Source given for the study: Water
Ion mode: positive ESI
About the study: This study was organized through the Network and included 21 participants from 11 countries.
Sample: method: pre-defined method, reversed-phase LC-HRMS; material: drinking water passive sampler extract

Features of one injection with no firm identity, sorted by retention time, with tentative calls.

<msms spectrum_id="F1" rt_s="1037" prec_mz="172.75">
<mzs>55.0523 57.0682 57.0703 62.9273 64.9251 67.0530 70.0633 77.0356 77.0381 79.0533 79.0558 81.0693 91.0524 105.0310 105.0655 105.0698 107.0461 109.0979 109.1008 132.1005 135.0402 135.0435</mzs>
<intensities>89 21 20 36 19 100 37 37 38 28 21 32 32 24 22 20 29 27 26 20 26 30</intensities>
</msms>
Formula: undetermined. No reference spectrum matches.

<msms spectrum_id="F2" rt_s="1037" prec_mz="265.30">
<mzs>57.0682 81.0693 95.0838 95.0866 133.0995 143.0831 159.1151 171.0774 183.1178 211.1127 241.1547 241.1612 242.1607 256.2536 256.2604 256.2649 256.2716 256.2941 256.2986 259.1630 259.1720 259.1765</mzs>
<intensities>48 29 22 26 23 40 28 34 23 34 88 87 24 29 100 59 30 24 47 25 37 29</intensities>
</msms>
Formula: undetermined. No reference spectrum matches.

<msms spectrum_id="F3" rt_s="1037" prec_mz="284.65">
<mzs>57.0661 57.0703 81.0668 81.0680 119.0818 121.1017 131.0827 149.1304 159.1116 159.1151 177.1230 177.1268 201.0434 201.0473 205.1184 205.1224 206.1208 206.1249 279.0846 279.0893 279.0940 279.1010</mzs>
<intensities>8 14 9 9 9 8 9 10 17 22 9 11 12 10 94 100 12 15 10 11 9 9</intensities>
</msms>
Fragments with one fitting formula: 57.0703 C4H9+. Formula: undetermined. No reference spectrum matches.
